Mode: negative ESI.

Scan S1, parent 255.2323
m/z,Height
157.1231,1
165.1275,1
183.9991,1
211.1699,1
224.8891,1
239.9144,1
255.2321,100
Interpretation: Best ion formula, uncertain: C16H31O2-. This scan alone may not settle the call.

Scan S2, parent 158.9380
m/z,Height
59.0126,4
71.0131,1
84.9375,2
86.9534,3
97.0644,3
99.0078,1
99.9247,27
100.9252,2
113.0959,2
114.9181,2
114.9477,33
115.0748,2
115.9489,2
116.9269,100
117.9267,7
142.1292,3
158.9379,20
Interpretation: Reads as inorganic or metal-containing ion.

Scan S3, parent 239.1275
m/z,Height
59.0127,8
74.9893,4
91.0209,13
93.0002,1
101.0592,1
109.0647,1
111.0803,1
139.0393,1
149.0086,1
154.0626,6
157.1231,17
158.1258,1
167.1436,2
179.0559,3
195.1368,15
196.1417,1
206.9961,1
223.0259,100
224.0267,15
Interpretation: Precursor loses CO2 to 195.1368. Composition C13H19O4-; not identified further. This scan alone may not settle the call. Some main peaks are unassigned, so the spectrum may be mixed.

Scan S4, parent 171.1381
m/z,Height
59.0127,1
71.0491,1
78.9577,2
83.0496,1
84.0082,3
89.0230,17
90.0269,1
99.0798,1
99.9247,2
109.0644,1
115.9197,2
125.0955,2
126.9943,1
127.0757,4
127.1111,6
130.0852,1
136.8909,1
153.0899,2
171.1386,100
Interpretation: Precursor loses C2H6O to 125.0955. C10H19O2-; most likely C10H20O2 as [M-H]-. No structure assigned.

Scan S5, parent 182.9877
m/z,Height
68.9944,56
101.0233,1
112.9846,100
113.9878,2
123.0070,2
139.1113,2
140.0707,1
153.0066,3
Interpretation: Composition C3HF6O2-; not identified further. Likely class: Organooxygen compounds. This scan alone may not settle the call.

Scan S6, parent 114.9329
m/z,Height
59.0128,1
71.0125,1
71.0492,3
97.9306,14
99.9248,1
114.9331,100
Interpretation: No formula scored well. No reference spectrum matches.

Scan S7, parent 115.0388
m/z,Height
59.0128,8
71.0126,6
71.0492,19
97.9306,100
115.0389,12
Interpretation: Precursor loses CO2 to 71.0492. C5H7O3-; most likely C5H8O3 as [M-H]-. No structure assigned.

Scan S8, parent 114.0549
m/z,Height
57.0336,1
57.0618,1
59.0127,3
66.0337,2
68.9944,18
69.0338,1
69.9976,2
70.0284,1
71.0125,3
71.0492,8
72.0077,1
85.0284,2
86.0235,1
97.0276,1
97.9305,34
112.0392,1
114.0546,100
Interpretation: Precursor loses HNCO to 71.0492. C5H8NO2-; most likely C5H9NO2 as [M-H]-. No structure assigned.

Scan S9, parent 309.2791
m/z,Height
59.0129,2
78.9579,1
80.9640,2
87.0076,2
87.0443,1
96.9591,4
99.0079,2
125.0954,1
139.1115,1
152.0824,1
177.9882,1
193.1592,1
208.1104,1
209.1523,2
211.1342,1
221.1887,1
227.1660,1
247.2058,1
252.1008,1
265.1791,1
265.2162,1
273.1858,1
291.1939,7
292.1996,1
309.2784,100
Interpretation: C20H37O2-; most likely C20H38O2 as [M-H]-. No structure assigned.

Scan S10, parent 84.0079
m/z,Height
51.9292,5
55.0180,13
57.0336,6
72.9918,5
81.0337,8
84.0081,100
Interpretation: Best ion formula, uncertain: C3H2NO2-. This scan alone may not settle the call.

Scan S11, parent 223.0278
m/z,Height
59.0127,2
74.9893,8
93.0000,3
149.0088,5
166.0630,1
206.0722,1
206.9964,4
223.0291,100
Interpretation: Low-mass fragments fit 59.0127 C2H3O2-. Formula candidates: C8H7N4O2S- (88% of fragment height). The first would be C8H8N4O2S as [M-H]-. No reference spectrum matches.

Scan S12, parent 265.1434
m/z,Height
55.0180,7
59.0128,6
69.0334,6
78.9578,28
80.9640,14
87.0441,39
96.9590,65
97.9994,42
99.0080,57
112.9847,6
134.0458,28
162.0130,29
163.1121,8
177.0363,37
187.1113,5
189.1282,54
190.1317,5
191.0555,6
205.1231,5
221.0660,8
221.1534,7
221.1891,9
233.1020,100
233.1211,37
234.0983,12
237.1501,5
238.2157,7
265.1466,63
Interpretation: Low-mass fragments fit 163.1121 C11H15O-, 99.0080 C4H3O3-, 87.0441 C4H7O2-, 59.0128 C2H3O2-, 55.0180 C3H3O-. No formula scored well. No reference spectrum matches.

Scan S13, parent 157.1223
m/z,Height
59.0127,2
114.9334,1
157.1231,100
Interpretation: C9H17O2-; most likely C9H18O2 as [M-H]-. No structure assigned. This scan alone may not settle the call.
Structure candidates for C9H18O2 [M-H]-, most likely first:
- 3,5,5-trimethyl-hexanoic acid, CC(CC(=O)O)CC(C)(C)C: 22%
- Heptyl acetate, CCCCCCCOC(C)=O: 5%
- 4-Methyl-octanoic Acid, CCCCC(C)CCC(=O)O: 4%
- 7-methyloctanoic acid, CC(C)CCCCCC(=O)O: 3%
- none of these: 66%

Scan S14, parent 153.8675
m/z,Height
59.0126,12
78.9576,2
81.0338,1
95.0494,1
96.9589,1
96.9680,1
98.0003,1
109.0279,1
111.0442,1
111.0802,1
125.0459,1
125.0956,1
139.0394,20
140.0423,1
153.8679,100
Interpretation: No formula scored well. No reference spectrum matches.

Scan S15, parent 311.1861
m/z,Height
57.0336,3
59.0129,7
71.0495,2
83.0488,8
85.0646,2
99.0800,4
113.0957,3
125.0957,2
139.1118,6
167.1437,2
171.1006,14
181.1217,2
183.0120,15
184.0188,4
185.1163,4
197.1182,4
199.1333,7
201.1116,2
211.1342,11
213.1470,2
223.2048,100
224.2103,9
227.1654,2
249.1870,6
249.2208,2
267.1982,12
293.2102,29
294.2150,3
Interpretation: Low-mass fragments fit 59.0129 C2H3O2-. Formula candidates: C17H27O5- (52% of fragment height); C16H28N2O2P- (58% of fragment height). The first would be C17H28O5 as [M-H]-. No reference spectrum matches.

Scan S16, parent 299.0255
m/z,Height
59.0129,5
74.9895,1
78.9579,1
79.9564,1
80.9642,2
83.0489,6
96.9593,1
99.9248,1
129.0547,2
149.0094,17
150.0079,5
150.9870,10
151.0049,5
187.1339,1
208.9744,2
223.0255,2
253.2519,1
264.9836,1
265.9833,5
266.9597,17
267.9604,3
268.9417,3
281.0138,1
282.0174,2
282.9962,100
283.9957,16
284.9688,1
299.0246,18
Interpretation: Formula candidates: C12H6F3N2O4- (48% of fragment height); C7H12N2O9P- (60% of fragment height). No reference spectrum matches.

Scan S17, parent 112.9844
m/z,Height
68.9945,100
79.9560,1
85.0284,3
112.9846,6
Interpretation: Precursor loses CO2 to 68.9945. Best ion formula, uncertain: C2F3O2-. Likely class: Carboxylic acids and derivatives.
Structure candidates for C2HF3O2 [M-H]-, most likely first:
- Trifluoroacetic acid, O=C(O)C(F)(F)F: 48%
- none of these: 52%

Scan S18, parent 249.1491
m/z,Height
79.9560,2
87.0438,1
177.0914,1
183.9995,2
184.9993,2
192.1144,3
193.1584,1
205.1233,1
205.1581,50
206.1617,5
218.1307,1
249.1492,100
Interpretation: Precursor loses CO2 to 205.1581. Formula candidates: C15H21O3- (58% of fragment height). The first would be C15H22O3 as [M-H]-. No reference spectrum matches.

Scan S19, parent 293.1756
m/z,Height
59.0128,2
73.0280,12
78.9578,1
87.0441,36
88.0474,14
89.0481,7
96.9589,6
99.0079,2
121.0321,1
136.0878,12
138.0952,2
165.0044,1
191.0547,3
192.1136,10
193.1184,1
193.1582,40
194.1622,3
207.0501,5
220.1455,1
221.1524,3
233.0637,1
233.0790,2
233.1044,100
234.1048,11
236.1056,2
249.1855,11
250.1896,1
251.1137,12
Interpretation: Precursor loses CO2 to 249.1855. Best ion formula, uncertain: C17H25O4-. Some main peaks are unassigned, so the spectrum may be mixed.

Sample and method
Organism listed for the study: Rattus norvegicus
Acquired on: Thermo Q Exactive HF-X Orbitrap
Method: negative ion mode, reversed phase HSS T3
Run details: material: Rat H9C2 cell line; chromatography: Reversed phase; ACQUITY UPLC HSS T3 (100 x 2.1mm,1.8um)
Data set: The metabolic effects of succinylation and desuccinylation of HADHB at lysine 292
